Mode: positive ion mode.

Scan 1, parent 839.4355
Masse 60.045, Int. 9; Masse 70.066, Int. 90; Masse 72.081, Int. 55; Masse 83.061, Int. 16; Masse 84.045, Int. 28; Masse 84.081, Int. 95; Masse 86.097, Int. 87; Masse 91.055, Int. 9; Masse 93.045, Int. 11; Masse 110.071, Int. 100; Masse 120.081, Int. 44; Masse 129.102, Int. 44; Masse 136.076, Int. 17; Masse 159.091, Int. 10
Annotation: Fragments with one fitting formula: 159.091 C10H11N2+, 120.081 C8H10N+, 110.071 C5H8N3+, 93.045 C5H5N2+, 91.055 C7H7+, 86.097 C5H12N+, 84.081 C5H10N+, 84.045 C4H6NO+, 83.061 C4H7N2+, 72.081 C4H10N+, 70.066 C4H8N+, 60.045 C2H6NO+. Possible markers: 120.081 (phenylalanine immonium), 110.071 (histidine immonium), 86.097 (leucine or isoleucine immonium). RT = 157 s

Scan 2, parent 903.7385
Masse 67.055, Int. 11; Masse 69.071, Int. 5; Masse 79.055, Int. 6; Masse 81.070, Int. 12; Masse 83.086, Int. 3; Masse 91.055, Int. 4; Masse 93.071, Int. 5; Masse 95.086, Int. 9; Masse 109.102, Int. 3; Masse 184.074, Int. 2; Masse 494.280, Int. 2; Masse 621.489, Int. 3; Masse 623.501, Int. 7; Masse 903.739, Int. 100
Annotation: Ion C57H100NaO6+, likely [M+Na]+ of C57H100O6; structure open. Likely class: Glycerolipids. Confidence 0.88. RT = 282 s.
Fragment ions: 903.739: C57H100NaO6+ (precursor); 623.501: C39H68NaO4+; 184.074: C9H12O4+•; 109.102: C8H13+; 95.086: C7H11+; 93.071: C7H9+; 91.055: C7H7+; 83.086: C6H11+; 81.070: C6H9+; 79.055: C6H7+; 69.071: C5H9+; 67.055: C5H7+

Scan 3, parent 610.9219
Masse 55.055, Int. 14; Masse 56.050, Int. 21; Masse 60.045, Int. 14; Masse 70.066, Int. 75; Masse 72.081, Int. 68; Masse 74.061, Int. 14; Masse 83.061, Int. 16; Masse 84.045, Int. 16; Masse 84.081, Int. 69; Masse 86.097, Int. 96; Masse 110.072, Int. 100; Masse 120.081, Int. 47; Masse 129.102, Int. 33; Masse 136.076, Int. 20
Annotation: Fragments with one fitting formula: 120.081 C8H10N+, 110.072 C5H8N3+, 86.097 C5H12N+, 84.081 C5H10N+, 84.045 C4H6NO+, 83.061 C4H7N2+, 74.061 C3H8NO+, 72.081 C4H10N+, 70.066 C4H8N+, 60.045 C2H6NO+, 56.050 C3H6N+, 55.055 C4H7+. Possible markers: 120.081 (phenylalanine immonium), 110.072 (histidine immonium), 86.097 (leucine or isoleucine immonium). RT = 350 s

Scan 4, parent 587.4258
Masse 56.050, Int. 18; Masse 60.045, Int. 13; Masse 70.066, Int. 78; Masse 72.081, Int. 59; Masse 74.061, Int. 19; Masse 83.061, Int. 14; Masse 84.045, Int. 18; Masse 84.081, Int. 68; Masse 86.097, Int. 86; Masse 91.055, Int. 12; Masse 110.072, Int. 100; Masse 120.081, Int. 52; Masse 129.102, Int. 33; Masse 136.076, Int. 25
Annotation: Fragments with one fitting formula: 120.081 C8H10N+, 110.072 C5H8N3+, 91.055 C7H7+, 86.097 C5H12N+, 84.081 C5H10N+, 84.045 C4H6NO+, 83.061 C4H7N2+, 74.061 C3H8NO+, 72.081 C4H10N+, 70.066 C4H8N+, 60.045 C2H6NO+, 56.050 C3H6N+. Possible markers: 120.081 (phenylalanine immonium), 110.072 (histidine immonium), 86.097 (leucine or isoleucine immonium). RT = 345 s

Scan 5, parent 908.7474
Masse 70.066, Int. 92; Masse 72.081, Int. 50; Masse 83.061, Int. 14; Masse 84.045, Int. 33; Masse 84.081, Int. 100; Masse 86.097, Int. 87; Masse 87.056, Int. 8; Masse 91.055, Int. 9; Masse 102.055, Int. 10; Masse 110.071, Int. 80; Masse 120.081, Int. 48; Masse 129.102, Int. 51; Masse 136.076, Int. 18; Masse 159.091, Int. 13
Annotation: Fragments with one fitting formula: 159.091 C10H11N2+, 120.081 C8H10N+, 110.071 C5H8N3+, 102.055 C4H8NO2+, 91.055 C7H7+, 87.056 C3H7N2O+, 86.097 C5H12N+, 84.081 C5H10N+, 84.045 C4H6NO+, 83.061 C4H7N2+, 72.081 C4H10N+, 70.066 C4H8N+. Possible markers: 120.081 (phenylalanine immonium), 110.071 (histidine immonium), 86.097 (leucine or isoleucine immonium). RT = 153 s

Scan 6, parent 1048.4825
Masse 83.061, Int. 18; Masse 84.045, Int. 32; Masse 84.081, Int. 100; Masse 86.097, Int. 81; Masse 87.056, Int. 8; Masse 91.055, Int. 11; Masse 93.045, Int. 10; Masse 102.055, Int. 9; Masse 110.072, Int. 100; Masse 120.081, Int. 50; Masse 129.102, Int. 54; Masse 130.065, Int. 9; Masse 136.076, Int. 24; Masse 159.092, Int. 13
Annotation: Fragments with one fitting formula: 159.092 C10H11N2+, 130.065 C9H8N+, 120.081 C8H10N+, 110.072 C5H8N3+, 102.055 C4H8NO2+, 93.045 C5H5N2+, 91.055 C7H7+, 87.056 C3H7N2O+, 86.097 C5H12N+, 84.081 C5H10N+, 84.045 C4H6NO+, 83.061 C4H7N2+. Possible markers: 120.081 (phenylalanine immonium), 110.072 (histidine immonium), 84.081 (lysine or pipecolate immonium). RT = 153 s

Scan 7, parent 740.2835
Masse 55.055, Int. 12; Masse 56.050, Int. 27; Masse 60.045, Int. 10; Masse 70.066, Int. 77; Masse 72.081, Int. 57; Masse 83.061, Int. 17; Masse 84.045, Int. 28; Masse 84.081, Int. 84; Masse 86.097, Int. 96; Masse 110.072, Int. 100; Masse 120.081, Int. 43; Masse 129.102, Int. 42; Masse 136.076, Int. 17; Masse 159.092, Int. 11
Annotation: Fragments with one fitting formula: 159.092 C10H11N2+, 120.081 C8H10N+, 110.072 C5H8N3+, 86.097 C5H12N+, 84.081 C5H10N+, 84.045 C4H6NO+, 83.061 C4H7N2+, 72.081 C4H10N+, 70.066 C4H8N+, 60.045 C2H6NO+, 56.050 C3H6N+, 55.055 C4H7+. Possible markers: 120.081 (phenylalanine immonium), 110.072 (histidine immonium), 84.081 (lysine or pipecolate immonium). RT = 164 s

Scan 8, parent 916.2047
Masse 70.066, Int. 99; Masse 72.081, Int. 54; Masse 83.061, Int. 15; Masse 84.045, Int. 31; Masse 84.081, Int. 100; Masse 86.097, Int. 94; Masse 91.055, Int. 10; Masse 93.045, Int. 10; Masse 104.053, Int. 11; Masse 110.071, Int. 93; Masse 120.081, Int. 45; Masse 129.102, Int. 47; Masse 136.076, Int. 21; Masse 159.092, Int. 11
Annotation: Fragments with one fitting formula: 159.092 C10H11N2+, 120.081 C8H10N+, 110.071 C5H8N3+, 93.045 C5H5N2+, 91.055 C7H7+, 86.097 C5H12N+, 84.081 C5H10N+, 84.045 C4H6NO+, 83.061 C4H7N2+, 72.081 C4H10N+, 70.066 C4H8N+. Possible markers: 120.081 (phenylalanine immonium), 110.071 (histidine immonium), 84.081 (lysine or pipecolate immonium). RT = 155 s

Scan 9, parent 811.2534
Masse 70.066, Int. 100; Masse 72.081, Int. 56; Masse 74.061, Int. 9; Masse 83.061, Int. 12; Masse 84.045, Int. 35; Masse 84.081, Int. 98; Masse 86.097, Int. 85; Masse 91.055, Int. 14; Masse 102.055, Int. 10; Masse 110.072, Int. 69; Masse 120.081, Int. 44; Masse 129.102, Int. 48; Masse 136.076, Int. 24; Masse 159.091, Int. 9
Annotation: Fragments with one fitting formula: 159.091 C10H11N2+, 120.081 C8H10N+, 110.072 C5H8N3+, 102.055 C4H8NO2+, 91.055 C7H7+, 86.097 C5H12N+, 84.081 C5H10N+, 84.045 C4H6NO+, 83.061 C4H7N2+, 74.061 C3H8NO+, 72.081 C4H10N+, 70.066 C4H8N+. Possible markers: 120.081 (phenylalanine immonium), 110.072 (histidine immonium), 84.081 (lysine or pipecolate immonium). RT = 354 s

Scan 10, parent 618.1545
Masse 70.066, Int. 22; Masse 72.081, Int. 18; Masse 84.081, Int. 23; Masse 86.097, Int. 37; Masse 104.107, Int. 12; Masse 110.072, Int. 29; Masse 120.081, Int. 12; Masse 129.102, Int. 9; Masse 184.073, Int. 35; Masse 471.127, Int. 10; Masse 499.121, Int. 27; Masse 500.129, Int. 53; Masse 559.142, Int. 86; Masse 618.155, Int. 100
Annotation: Candidate ion formulas, none certain: C27H28N3O14+ (score 0.20, explains 97%). Fragments with one fitting formula: 120.081 C8H10N+, 110.072 C5H8N3+, 104.107 C5H14NO+, 86.097 C5H12N+, 84.081 C5H10N+, 72.081 C4H10N+, 70.066 C4H8N+. Possible markers: 110.072 (histidine immonium), 84.081 (lysine or pipecolate immonium), 70.066 (proline immonium). RT = 159 s

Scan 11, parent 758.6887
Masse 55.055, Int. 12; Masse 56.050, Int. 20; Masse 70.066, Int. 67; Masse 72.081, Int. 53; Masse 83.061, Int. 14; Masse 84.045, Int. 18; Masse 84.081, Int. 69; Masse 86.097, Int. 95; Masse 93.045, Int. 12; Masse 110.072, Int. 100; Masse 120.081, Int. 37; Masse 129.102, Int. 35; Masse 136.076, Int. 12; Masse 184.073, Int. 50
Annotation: Fragments with one fitting formula: 136.076 C8H10NO+, 120.081 C8H10N+, 110.072 C5H8N3+, 93.045 C5H5N2+, 86.097 C5H12N+, 84.081 C5H10N+, 84.045 C4H6NO+, 83.061 C4H7N2+, 72.081 C4H10N+, 70.066 C4H8N+, 56.050 C3H6N+, 55.055 C4H7+. Possible markers: 120.081 (phenylalanine immonium), 110.072 (histidine immonium), 84.081 (lysine or pipecolate immonium). RT = 168 s

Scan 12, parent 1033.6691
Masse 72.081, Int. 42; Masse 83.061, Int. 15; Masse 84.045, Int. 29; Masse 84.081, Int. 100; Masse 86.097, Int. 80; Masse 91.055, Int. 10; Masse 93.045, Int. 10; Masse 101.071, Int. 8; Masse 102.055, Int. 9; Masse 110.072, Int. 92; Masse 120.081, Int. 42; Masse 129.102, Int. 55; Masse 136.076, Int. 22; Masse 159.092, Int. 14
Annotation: Fragments with one fitting formula: 159.092 C10H11N2+, 120.081 C8H10N+, 110.072 C5H8N3+, 102.055 C4H8NO2+, 101.071 C4H9N2O+, 93.045 C5H5N2+, 91.055 C7H7+, 86.097 C5H12N+, 84.081 C5H10N+, 84.045 C4H6NO+, 83.061 C4H7N2+, 72.081 C4H10N+. Possible markers: 120.081 (phenylalanine immonium), 110.072 (histidine immonium), 84.081 (lysine or pipecolate immonium). RT = 352 s

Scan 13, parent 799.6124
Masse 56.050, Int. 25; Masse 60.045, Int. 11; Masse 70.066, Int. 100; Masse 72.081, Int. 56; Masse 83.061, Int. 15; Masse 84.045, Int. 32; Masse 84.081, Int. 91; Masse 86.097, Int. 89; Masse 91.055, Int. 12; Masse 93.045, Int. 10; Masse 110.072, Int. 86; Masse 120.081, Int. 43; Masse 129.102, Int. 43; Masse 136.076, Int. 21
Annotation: Fragments with one fitting formula: 120.081 C8H10N+, 110.072 C5H8N3+, 93.045 C5H5N2+, 91.055 C7H7+, 86.097 C5H12N+, 84.081 C5H10N+, 84.045 C4H6NO+, 83.061 C4H7N2+, 72.081 C4H10N+, 70.066 C4H8N+, 60.045 C2H6NO+, 56.050 C3H6N+. Possible markers: 120.081 (phenylalanine immonium), 110.072 (histidine immonium), 84.081 (lysine or pipecolate immonium). RT = 350 s

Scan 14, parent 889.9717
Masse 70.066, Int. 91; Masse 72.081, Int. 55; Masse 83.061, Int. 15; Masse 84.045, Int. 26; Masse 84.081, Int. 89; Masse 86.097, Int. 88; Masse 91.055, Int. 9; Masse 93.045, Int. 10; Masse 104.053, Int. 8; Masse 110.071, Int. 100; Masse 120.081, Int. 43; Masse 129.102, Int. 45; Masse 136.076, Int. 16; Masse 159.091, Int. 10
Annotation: Fragments with one fitting formula: 159.091 C10H11N2+, 120.081 C8H10N+, 110.071 C5H8N3+, 93.045 C5H5N2+, 91.055 C7H7+, 86.097 C5H12N+, 84.081 C5H10N+, 84.045 C4H6NO+, 83.061 C4H7N2+, 72.081 C4H10N+, 70.066 C4H8N+. Possible markers: 120.081 (phenylalanine immonium), 110.071 (histidine immonium), 84.081 (lysine or pipecolate immonium). RT = 164 s

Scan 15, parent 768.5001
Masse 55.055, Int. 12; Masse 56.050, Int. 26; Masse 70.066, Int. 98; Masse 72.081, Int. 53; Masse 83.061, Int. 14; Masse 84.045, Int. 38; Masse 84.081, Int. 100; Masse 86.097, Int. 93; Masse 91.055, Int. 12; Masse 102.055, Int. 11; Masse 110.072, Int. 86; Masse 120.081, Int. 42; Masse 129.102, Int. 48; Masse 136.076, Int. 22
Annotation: Fragments with one fitting formula: 120.081 C8H10N+, 110.072 C5H8N3+, 102.055 C4H8NO2+, 91.055 C7H7+, 86.097 C5H12N+, 84.081 C5H10N+, 84.045 C4H6NO+, 83.061 C4H7N2+, 72.081 C4H10N+, 70.066 C4H8N+, 56.050 C3H6N+, 55.055 C4H7+. Possible markers: 120.081 (phenylalanine immonium), 110.072 (histidine immonium), 84.081 (lysine or pipecolate immonium). RT = 353 s

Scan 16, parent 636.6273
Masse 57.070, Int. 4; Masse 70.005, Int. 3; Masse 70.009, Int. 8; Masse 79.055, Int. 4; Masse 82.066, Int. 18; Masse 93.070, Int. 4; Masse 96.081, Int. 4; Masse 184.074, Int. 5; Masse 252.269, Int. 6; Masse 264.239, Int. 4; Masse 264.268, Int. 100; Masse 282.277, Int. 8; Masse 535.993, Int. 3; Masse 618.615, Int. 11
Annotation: A weak lead: Cer 41:1;O2, C41H81NO3, [M+H]+. Confidence 0.59. RT = 313 s.
Fragment ions: 264.268: C18H34N+; 252.269: C17H34N+; 96.081: C6H10N+; 82.066: C5H8N+; 57.070: C4H9+

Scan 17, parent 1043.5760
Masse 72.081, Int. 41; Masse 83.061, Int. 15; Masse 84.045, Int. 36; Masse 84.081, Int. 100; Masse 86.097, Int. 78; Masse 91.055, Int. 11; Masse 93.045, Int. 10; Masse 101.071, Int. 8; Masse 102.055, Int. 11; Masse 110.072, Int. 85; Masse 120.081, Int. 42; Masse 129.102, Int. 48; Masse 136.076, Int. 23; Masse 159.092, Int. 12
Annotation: Fragments with one fitting formula: 159.092 C10H11N2+, 120.081 C8H10N+, 110.072 C5H8N3+, 102.055 C4H8NO2+, 101.071 C4H9N2O+, 93.045 C5H5N2+, 91.055 C7H7+, 86.097 C5H12N+, 84.081 C5H10N+, 84.045 C4H6NO+, 83.061 C4H7N2+, 72.081 C4H10N+. Possible markers: 120.081 (phenylalanine immonium), 110.072 (histidine immonium), 84.081 (lysine or pipecolate immonium). RT = 158 s

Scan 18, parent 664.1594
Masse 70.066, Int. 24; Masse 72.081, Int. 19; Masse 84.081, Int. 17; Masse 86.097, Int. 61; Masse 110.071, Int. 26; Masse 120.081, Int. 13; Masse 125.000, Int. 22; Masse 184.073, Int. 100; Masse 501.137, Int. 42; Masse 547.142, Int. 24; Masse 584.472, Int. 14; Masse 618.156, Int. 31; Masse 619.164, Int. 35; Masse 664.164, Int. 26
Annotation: Candidate ion formulas, none certain: C28H30N3O16+ (score 0.38, explains 91%). Neutral losses: CH2O2 to 618.156. Fragments with one fitting formula: 120.081 C8H10N+, 110.071 C5H8N3+, 86.097 C5H12N+, 84.081 C5H10N+, 72.081 C4H10N+, 70.066 C4H8N+. Possible markers: 110.071 (histidine immonium), 84.081 (lysine or pipecolate immonium), 70.066 (proline immonium). RT = 218 s

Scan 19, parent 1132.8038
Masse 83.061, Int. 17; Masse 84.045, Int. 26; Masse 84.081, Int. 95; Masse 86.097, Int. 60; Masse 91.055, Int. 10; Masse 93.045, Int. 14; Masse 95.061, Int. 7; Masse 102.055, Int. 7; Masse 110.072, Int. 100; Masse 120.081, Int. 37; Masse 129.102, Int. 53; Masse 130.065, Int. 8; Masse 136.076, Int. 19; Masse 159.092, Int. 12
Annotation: Fragments with one fitting formula: 159.092 C10H11N2+, 130.065 C9H8N+, 120.081 C8H10N+, 110.072 C5H8N3+, 102.055 C4H8NO2+, 95.061 C5H7N2+, 93.045 C5H5N2+, 91.055 C7H7+, 86.097 C5H12N+, 84.081 C5H10N+, 84.045 C4H6NO+, 83.061 C4H7N2+. Possible markers: 120.081 (phenylalanine immonium), 110.072 (histidine immonium), 86.097 (leucine or isoleucine immonium). RT = 353 s

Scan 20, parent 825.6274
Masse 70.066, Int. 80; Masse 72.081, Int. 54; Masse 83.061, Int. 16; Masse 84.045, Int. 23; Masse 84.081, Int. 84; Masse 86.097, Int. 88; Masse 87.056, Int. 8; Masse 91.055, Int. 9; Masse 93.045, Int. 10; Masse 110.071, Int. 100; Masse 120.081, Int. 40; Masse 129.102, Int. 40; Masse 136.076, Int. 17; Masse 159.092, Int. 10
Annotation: Fragments with one fitting formula: 159.092 C10H11N2+, 120.081 C8H10N+, 110.071 C5H8N3+, 93.045 C5H5N2+, 91.055 C7H7+, 87.056 C3H7N2O+, 86.097 C5H12N+, 84.081 C5H10N+, 84.045 C4H6NO+, 83.061 C4H7N2+, 72.081 C4H10N+, 70.066 C4H8N+. Possible markers: 120.081 (phenylalanine immonium), 110.071 (histidine immonium), 84.081 (lysine or pipecolate immonium). RT = 165 s

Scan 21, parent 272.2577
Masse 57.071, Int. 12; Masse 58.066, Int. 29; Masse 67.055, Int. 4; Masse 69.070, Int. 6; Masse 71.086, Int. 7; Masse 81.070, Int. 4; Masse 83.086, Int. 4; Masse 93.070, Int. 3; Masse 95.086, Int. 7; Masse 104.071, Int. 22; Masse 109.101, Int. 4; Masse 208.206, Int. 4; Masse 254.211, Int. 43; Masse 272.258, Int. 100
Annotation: Ion formula C16H34NO2+; adduct and structure open. Confidence 1.00. RT = 163 s.
Fragment ions: 272.258: C16H34NO2+ (precursor); 208.206: C14H26N+ loss of C2H8O2; 109.101: C8H13+ loss of C8H21NO2; 104.071: C4H10NO2+ loss of C12H24; 95.086: C7H11+ loss of C9H23NO2; 93.070: C7H9+ loss of C9H25NO2; 83.086: C6H11+ loss of C10H23NO2; 81.070: C6H9+ loss of C10H25NO2; 71.086: C5H11+; 69.070: C5H9+; 67.055: C5H7+; 58.066: C3H8N+; 57.071: C4H9+

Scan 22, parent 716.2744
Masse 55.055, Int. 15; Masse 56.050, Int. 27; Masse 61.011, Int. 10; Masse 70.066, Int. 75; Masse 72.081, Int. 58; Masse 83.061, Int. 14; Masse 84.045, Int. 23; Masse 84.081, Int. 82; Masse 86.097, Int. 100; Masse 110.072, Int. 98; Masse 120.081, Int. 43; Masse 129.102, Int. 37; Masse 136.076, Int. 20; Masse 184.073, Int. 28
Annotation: Candidate ion formulas, none certain: C27H46N3O19+ (score 0.14, explains 94%). Fragments with one fitting formula: 120.081 C8H10N+, 110.072 C5H8N3+, 86.097 C5H12N+, 84.081 C5H10N+, 84.045 C4H6NO+, 83.061 C4H7N2+, 72.081 C4H10N+, 70.066 C4H8N+, 56.050 C3H6N+, 55.055 C4H7+. Possible markers: 120.081 (phenylalanine immonium), 110.072 (histidine immonium), 84.081 (lysine or pipecolate immonium). RT = 166 s

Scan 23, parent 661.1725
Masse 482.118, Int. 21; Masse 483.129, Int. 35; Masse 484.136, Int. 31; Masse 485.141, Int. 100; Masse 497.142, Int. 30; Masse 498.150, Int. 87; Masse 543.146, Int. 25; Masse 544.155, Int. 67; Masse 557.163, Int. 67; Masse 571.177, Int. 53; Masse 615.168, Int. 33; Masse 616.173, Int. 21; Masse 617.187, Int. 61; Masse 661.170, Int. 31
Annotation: Candidate ion formulas, none certain: C26H33N2O18+ (score 0.40, explains 97%). Neutral losses: CO2 to 617.187, C6H8O6 to 485.141. RT = 282 s

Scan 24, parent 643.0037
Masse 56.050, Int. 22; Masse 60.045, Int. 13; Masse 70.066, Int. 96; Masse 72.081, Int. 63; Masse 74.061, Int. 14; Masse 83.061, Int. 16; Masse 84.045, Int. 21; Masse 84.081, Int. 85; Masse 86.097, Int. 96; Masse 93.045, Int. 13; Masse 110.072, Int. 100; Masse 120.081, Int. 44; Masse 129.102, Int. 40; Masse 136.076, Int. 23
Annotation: Fragments with one fitting formula: 120.081 C8H10N+, 110.072 C5H8N3+, 93.045 C5H5N2+, 86.097 C5H12N+, 84.081 C5H10N+, 84.045 C4H6NO+, 83.061 C4H7N2+, 74.061 C3H8NO+, 72.081 C4H10N+, 70.066 C4H8N+, 60.045 C2H6NO+, 56.050 C3H6N+. Possible markers: 120.081 (phenylalanine immonium), 110.072 (histidine immonium), 84.081 (lysine or pipecolate immonium). RT = 351 s

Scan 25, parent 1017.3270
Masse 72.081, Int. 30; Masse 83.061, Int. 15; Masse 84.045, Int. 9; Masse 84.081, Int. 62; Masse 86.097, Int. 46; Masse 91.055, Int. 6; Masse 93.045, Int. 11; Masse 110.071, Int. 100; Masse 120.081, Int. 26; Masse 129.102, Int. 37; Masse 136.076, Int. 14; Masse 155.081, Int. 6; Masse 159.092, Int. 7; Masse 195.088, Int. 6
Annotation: Fragments with one fitting formula: 159.092 C10H11N2+, 120.081 C8H10N+, 110.071 C5H8N3+, 93.045 C5H5N2+, 91.055 C7H7+, 86.097 C5H12N+, 84.081 C5H10N+, 84.045 C4H6NO+, 83.061 C4H7N2+, 72.081 C4H10N+. Possible markers: 120.081 (phenylalanine immonium), 110.071 (histidine immonium), 86.097 (leucine or isoleucine immonium). RT = 160 s

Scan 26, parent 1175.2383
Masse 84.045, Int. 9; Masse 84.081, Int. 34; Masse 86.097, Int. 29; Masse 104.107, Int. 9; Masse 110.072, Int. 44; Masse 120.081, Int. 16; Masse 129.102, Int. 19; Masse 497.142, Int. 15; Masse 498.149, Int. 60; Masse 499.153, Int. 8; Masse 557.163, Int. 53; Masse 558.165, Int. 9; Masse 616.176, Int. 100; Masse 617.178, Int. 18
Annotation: Fragments with one fitting formula: 120.081 C8H10N+, 110.072 C5H8N3+, 104.107 C5H14NO+, 86.097 C5H12N+, 84.081 C5H10N+, 84.045 C4H6NO+. Possible markers: 120.081 (phenylalanine immonium), 110.072 (histidine immonium), 84.081 (lysine or pipecolate immonium). RT = 168 s

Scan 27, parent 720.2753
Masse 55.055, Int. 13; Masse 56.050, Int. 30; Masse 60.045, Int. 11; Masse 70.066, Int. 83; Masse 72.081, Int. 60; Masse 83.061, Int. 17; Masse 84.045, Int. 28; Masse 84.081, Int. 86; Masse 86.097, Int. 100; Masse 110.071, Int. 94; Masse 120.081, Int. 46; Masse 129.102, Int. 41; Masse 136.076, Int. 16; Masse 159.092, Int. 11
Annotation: Fragments with one fitting formula: 159.092 C10H11N2+, 120.081 C8H10N+, 110.071 C5H8N3+, 86.097 C5H12N+, 84.081 C5H10N+, 84.045 C4H6NO+, 83.061 C4H7N2+, 72.081 C4H10N+, 70.066 C4H8N+, 60.045 C2H6NO+, 56.050 C3H6N+, 55.055 C4H7+. Possible markers: 120.081 (phenylalanine immonium), 110.071 (histidine immonium), 84.081 (lysine or pipecolate immonium). RT = 154 s

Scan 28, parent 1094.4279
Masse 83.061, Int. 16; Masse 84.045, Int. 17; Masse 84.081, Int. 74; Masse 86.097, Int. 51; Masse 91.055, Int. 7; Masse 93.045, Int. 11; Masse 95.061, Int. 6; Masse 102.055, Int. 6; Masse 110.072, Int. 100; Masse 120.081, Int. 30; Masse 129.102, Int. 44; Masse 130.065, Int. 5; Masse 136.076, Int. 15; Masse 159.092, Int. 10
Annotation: Fragments with one fitting formula: 159.092 C10H11N2+, 130.065 C9H8N+, 120.081 C8H10N+, 110.072 C5H8N3+, 102.055 C4H8NO2+, 95.061 C5H7N2+, 93.045 C5H5N2+, 91.055 C7H7+, 86.097 C5H12N+, 84.081 C5H10N+, 84.045 C4H6NO+, 83.061 C4H7N2+. Possible markers: 120.081 (phenylalanine immonium), 110.072 (histidine immonium), 84.081 (lysine or pipecolate immonium). RT = 348 s

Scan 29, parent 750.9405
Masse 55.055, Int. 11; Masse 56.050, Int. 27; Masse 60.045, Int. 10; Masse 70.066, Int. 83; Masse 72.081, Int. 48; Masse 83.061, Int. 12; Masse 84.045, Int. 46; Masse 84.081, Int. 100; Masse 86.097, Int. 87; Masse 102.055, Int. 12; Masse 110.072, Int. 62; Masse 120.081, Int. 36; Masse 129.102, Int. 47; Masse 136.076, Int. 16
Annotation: Fragments with one fitting formula: 120.081 C8H10N+, 110.072 C5H8N3+, 102.055 C4H8NO2+, 86.097 C5H12N+, 84.081 C5H10N+, 84.045 C4H6NO+, 83.061 C4H7N2+, 72.081 C4H10N+, 70.066 C4H8N+, 60.045 C2H6NO+, 56.050 C3H6N+, 55.055 C4H7+. Possible markers: 120.081 (phenylalanine immonium), 110.072 (histidine immonium), 86.097 (leucine or isoleucine immonium). RT = 354 s

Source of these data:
Source: Golden Syrian hamster
MS platform: Q Exactive Plus
This injection: method: C8 column, positive mode, Q Exactive Plus; health: infected with Leishmania donovani; material: spleen; treatment: no antibiotics
Dataset: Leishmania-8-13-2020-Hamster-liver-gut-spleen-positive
